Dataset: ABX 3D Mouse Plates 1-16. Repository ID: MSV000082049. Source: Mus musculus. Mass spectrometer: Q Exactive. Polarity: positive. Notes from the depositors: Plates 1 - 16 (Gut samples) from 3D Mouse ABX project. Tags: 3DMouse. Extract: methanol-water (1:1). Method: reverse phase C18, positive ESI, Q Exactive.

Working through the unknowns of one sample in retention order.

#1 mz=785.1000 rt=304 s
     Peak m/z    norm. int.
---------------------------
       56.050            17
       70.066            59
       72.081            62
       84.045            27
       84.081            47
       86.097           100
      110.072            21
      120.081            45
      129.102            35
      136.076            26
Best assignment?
By mass alone: 136.076 C8H10NO+, 129.102 C6H13N2O+, 120.081 C8H10N+, 110.072 C5H8N3+, 86.097 C5H12N+, 84.081 C5H10N+, 84.045 C4H6NO+, 72.081 C4H10N+, 70.066 C4H8N+, 56.050 C3H6N+. No confident formula. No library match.

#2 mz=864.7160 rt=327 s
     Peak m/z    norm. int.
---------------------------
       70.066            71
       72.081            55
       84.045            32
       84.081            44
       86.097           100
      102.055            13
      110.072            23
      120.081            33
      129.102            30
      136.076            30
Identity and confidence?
By mass alone: 136.076 C8H10NO+, 129.102 C6H13N2O+, 120.081 C8H10N+, 102.055 C4H8NO2+, 86.097 C5H12N+, 84.081 C5H10N+, 84.045 C4H6NO+, 72.081 C4H10N+, 70.066 C4H8N+. No confident formula. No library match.

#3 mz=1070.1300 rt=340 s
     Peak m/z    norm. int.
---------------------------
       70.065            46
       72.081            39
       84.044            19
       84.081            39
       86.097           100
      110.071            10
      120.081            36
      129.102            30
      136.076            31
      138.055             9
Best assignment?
By mass alone: 138.055 C7H8NO2+, 136.076 C8H10NO+, 129.102 C6H13N2O+, 120.081 C8H10N+, 110.071 C5H8N3+, 86.097 C5H12N+, 84.081 C5H10N+, 84.044 C4H6NO+, 72.081 C4H10N+, 70.065 C4H8N+. No confident formula. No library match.

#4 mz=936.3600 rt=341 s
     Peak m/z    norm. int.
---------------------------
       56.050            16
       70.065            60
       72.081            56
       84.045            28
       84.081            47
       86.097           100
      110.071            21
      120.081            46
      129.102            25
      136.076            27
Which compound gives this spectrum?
By mass alone: 136.076 C8H10NO+, 129.102 C6H13N2O+, 120.081 C8H10N+, 110.071 C5H8N3+, 86.097 C5H12N+, 84.081 C5H10N+, 84.045 C4H6NO+, 72.081 C4H10N+, 70.065 C4H8N+, 56.050 C3H6N+. No confident formula. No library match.

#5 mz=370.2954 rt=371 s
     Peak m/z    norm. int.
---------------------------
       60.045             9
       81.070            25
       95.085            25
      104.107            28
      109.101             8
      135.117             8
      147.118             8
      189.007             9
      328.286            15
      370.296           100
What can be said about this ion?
Ion formula probably C21H40NO4+. Estimated probability 0.82.
Peak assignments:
  370.296 C21H40NO4+ (precursor)
  328.286 C19H38NO3+ loss of C2H2O
  147.118 C11H15+
  135.117 C10H15+
  109.101 C8H13+
  104.107 C5H14NO+
  95.085 C7H11+
  81.070 C6H9+
  60.045 C2H6NO+

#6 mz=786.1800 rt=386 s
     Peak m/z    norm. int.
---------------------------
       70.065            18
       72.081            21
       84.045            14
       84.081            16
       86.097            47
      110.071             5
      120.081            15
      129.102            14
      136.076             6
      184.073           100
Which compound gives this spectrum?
By mass alone: 120.081 C8H10N+, 86.097 C5H12N+, 84.081 C5H10N+, 84.045 C4H6NO+, 72.081 C4H10N+, 70.065 C4H8N+. No confident formula. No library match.

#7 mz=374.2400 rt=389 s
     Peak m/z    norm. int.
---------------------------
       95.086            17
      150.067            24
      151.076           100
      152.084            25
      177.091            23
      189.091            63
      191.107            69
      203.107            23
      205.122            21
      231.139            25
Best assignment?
By mass alone: 95.086 C7H11+. No confident formula. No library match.

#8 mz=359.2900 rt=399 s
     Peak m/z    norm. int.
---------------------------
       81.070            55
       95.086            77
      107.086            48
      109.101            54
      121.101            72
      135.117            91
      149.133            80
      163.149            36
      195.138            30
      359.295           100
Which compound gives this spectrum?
By mass alone: 149.133 C11H17+, 135.117 C10H15+, 121.101 C9H13+, 109.101 C8H13+, 107.086 C8H11+, 95.086 C7H11+, 81.070 C6H9+. No confident formula. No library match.

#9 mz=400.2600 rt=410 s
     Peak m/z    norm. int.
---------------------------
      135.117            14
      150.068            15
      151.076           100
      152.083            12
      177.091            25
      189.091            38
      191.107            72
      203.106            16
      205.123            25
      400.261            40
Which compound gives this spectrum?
By mass alone: 135.117 C10H15+. Formula candidates: C21H39NO4P+ 0.21. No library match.

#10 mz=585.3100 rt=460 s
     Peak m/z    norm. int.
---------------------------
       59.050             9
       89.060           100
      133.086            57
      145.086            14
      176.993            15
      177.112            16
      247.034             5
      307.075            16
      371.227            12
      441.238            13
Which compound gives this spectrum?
By mass alone: 133.086 C6H13O3+, 89.060 C4H9O2+, 59.050 C3H7O+. No confident formula. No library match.

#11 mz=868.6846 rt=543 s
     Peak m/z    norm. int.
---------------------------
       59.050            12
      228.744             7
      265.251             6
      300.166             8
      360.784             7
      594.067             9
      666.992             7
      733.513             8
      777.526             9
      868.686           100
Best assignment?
Ion formula C48H95NNaO10+; adduct and structure open. This ion alone may not settle the call.

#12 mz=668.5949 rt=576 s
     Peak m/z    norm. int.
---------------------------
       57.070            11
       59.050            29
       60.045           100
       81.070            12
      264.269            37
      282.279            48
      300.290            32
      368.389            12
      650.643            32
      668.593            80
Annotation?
By mass alone: 81.070 C6H9+, 60.045 C2H6NO+, 59.050 C3H7O+, 57.070 C4H9+. Formula candidates: C44H78NO3+ 0.24. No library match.

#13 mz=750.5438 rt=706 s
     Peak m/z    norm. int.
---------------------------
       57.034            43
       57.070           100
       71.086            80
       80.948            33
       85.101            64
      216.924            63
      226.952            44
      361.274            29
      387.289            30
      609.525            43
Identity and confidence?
Ion C43H77NO7P+, likely [M+H]+ of C43H76NO7P; structure open. Class: Glycerophospholipids. Estimated probability 0.83.
Peak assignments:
  609.525 C41H69O3+
  387.289 C25H39O3+
  361.274 C23H37O3+
  85.101 C6H13+
  71.086 C5H11+
  57.070 C4H9+
  57.034 C3H5O+

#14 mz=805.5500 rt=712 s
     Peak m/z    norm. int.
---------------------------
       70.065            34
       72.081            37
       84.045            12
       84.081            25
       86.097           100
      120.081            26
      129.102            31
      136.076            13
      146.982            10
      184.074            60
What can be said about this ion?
By mass alone: 129.102 C6H13N2O+, 120.081 C8H10N+, 86.097 C5H12N+, 84.081 C5H10N+, 84.045 C4H6NO+, 72.081 C4H10N+, 70.065 C4H8N+. No confident formula. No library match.

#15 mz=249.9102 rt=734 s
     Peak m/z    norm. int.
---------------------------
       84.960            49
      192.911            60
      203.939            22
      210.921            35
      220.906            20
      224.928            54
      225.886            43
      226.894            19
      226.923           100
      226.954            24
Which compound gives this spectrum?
Likely inorganic or metal-containing ion. Estimated probability 0.80.
